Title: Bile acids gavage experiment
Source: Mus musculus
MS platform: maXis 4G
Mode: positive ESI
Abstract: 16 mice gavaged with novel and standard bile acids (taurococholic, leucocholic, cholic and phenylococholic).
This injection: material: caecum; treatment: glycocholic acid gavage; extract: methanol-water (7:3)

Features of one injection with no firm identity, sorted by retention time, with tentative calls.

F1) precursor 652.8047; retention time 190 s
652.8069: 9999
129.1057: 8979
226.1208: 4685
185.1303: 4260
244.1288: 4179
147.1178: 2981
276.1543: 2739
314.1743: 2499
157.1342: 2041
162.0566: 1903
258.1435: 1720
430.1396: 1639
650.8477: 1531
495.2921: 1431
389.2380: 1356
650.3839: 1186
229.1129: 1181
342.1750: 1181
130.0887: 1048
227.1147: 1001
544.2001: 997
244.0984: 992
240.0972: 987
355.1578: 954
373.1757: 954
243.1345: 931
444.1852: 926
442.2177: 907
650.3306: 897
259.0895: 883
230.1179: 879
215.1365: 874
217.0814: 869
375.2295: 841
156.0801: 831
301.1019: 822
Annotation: By mass alone: 157.1342 C8H17N2O+, 147.1178 C11H15+.

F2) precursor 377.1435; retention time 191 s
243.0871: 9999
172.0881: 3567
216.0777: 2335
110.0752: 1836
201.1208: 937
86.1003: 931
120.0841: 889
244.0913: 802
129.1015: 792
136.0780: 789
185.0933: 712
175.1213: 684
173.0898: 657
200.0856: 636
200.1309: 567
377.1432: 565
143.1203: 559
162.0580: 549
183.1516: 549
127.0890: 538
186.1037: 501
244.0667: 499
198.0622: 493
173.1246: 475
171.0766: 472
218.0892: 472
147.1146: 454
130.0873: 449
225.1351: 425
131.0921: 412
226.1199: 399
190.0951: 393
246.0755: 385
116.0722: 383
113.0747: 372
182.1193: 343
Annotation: Tentatively Riboflavin, Cc1cc2nc3c(=O)[nH]c(=O)nc-3n(CC(O)C(O)C(O)CO)c2cc1C (C17H20N4O6, [M+H]+). Likely class: Pteridines and derivatives.
Chance of each structure for C17H20N4O6 [M+H]+: Riboflavin, Cc1cc2nc3c(=O)[nH]c(=O)nc-3n(CC(O)C(O)C(O)CO)c2cc1C: 58%; Cc1ccc2c(nc3c(=O)[nH]c(=O)nc-3n2CC(O)C(O)C(O)CO)c1C: 7%; none of these: 35%

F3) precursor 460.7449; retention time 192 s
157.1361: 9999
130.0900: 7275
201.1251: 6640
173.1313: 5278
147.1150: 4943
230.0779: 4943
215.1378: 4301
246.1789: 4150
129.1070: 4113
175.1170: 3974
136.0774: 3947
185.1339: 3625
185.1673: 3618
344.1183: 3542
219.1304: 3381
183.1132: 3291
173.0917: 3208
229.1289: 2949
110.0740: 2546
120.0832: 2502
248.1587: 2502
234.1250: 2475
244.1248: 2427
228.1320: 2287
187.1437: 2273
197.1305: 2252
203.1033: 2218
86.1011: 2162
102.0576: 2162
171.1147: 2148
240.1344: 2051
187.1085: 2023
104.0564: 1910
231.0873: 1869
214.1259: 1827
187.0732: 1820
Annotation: By mass alone: 173.0917 C7H13N2O3+.

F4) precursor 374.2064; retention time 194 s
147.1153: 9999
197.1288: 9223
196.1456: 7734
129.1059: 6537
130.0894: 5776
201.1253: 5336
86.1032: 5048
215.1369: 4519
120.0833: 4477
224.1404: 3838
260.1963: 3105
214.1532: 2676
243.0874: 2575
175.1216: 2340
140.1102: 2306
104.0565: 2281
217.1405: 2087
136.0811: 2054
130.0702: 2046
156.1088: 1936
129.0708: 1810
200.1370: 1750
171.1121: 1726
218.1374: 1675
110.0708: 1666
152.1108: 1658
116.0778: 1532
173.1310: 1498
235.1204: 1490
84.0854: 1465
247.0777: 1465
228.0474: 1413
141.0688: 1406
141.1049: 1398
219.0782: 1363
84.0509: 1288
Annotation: By mass alone: 129.0708 C10H9+, 110.0708 C5H8N3+.

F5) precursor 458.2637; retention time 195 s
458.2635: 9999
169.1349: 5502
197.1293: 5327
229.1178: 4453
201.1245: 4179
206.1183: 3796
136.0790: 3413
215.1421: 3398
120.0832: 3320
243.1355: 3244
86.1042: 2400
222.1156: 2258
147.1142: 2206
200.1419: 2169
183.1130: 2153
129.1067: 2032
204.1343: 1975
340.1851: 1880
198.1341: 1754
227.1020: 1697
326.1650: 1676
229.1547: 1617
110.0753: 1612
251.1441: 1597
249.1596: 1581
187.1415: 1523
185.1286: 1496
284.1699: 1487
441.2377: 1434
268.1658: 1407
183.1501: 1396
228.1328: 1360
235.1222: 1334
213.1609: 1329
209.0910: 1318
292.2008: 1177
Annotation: C25H36N3O5+; most likely C25H35N3O5 as [M+H]+. No structure assigned. This scan alone may not settle the call.
Chance of each structure for C25H35N3O5 [M+H]+: O=C(CCc1ccc(O)c(O)c1)NCCCCNCCCNC(=O)CCc1cccc(O)c1 (in silico): 11%; none of these: 89%

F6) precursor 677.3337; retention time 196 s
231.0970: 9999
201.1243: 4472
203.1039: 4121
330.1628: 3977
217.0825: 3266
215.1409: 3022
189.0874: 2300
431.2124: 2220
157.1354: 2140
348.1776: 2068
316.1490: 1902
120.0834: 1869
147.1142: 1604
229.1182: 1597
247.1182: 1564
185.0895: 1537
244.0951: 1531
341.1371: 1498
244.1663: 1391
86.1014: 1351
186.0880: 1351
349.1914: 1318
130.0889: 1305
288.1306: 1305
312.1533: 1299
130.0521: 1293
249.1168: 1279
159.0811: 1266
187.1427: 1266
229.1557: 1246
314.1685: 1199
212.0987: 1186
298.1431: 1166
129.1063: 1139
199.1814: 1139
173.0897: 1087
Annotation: Ion formula probably C28H49N6O13+.
Chance of each structure for C28H48N6O13 [M+H]+: CC(C)CC(N)C(=O)NC(CO)C(=O)NC(CCC(=O)O)C(=O)NC(C(=O)NC(CCC(=O)O)C(=O)NC(C(=O)O)C(C)O)C(C)C: 20%; none of these: 80%

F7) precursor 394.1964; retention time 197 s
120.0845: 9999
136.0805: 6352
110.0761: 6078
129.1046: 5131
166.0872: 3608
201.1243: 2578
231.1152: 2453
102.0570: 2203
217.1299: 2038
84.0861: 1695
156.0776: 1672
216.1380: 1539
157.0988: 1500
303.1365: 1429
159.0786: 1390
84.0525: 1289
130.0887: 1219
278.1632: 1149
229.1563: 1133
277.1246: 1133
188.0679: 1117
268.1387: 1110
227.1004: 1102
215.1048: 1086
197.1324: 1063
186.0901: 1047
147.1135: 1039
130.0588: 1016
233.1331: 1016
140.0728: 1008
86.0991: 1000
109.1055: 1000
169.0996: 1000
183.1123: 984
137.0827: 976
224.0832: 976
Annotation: Neutral losses: C3H9NO2 to 303.1365. Ion formula C19H28N3O6+; adduct and structure open. This scan alone may not settle the call.

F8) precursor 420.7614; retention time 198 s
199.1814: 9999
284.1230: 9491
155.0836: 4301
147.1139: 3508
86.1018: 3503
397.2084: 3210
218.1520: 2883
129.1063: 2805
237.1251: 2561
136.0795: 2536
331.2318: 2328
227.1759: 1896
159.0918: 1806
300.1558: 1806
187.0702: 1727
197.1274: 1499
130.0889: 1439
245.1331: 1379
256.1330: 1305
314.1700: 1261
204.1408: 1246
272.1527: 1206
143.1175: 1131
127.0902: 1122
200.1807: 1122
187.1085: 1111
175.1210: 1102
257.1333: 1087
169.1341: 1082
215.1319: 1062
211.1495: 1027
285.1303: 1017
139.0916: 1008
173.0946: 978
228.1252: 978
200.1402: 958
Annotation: By mass alone: 169.1341 C9H17N2O+, 159.0918 C10H11N2+.

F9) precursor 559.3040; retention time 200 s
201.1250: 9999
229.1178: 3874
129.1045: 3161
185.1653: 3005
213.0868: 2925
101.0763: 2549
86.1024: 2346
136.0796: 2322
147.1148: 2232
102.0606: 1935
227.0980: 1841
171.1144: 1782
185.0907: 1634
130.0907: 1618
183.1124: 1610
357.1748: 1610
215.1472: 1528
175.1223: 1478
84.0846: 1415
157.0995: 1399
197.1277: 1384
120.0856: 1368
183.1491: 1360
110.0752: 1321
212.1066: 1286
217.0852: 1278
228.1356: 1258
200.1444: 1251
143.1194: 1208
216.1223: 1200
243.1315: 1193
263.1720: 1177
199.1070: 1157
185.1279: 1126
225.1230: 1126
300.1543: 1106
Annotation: C24H43N6O9+; most likely C24H42N6O9 as [M+H]+. No structure assigned. This scan alone may not settle the call.
Chance of each structure for C24H42N6O9 [M+H]+: CC(C)CC(NC(=O)C(N)CC(N)=O)C(=O)NC(CC(=O)O)C(=O)NC(C(=O)NC(C(=O)O)C(C)C)C(C)C (in silico): 12%; none of these: 88%

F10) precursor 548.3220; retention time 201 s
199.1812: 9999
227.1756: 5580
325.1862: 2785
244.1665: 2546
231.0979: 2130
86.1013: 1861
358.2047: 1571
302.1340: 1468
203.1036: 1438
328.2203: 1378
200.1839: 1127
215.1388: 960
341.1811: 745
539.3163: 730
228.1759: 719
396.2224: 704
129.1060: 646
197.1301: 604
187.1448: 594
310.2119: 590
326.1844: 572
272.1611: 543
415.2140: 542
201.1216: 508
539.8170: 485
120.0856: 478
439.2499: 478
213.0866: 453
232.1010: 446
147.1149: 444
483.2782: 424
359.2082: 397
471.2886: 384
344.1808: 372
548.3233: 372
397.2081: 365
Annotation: Ion formula probably C27H50NO8S+. This spectrum alone may not be enough to confirm it. Much of the strong signal is not assigned to this ion.

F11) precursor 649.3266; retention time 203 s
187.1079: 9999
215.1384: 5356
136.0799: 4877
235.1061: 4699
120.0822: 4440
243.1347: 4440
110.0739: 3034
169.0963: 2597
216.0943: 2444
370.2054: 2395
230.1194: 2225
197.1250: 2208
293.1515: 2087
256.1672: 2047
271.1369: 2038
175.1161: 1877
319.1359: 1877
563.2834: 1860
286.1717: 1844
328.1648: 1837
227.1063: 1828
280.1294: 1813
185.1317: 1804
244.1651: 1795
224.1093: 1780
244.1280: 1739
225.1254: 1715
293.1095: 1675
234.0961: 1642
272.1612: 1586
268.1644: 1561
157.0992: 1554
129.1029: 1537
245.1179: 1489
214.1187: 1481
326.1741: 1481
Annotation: By mass alone: 129.1029 C6H13N2O+.

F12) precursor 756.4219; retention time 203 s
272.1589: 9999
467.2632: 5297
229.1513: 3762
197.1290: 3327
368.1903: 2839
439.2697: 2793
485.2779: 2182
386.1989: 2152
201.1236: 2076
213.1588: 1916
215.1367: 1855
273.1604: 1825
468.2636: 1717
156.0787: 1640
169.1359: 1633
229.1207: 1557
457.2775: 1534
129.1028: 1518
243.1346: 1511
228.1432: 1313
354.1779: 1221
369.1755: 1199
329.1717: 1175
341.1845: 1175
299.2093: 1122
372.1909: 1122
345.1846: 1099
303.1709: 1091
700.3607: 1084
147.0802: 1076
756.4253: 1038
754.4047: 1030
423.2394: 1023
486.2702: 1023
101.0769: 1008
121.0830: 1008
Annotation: By mass alone: 129.1028 C6H13N2O+.

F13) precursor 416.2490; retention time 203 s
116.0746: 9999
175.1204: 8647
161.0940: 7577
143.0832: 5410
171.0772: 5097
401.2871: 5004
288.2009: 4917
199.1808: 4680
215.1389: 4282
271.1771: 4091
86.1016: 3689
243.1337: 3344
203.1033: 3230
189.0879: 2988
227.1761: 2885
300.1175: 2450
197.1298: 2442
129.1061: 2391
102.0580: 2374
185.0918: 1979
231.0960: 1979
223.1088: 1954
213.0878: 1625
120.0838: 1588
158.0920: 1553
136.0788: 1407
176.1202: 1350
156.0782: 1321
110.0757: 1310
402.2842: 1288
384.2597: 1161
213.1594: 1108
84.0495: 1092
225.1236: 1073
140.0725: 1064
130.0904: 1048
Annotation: By mass alone: 158.0920 C6H12N3O2+.

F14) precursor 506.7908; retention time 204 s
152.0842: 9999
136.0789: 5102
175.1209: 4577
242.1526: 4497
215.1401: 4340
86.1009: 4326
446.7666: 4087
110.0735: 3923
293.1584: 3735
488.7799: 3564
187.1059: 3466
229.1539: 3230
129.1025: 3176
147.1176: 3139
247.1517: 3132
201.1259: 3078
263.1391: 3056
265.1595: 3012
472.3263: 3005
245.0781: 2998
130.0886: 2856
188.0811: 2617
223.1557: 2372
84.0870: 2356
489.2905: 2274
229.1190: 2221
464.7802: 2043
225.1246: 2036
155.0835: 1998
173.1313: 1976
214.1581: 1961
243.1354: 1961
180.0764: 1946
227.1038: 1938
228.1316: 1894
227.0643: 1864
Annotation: By mass alone: 147.1176 C11H15+, 129.1025 C6H13N2O+.

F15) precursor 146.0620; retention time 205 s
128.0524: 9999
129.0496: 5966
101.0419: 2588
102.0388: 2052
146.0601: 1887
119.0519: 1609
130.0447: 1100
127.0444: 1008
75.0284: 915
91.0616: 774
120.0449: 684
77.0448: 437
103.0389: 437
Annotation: Neutral losses: H2O to 128.0524, HCN to 119.0519, CH3NO to 101.0419. Ion formula probably C6H12NOS+. This spectrum alone may not be enough to confirm it.

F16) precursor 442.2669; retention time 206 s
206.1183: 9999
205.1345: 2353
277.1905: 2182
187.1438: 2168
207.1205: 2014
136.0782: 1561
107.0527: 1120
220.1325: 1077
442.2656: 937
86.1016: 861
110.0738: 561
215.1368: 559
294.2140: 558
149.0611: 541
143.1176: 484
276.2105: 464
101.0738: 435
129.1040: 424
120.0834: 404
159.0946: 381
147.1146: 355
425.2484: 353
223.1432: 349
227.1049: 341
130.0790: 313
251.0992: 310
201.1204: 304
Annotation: Ion formula probably C25H36N3O4+. This scan alone may not settle the call.
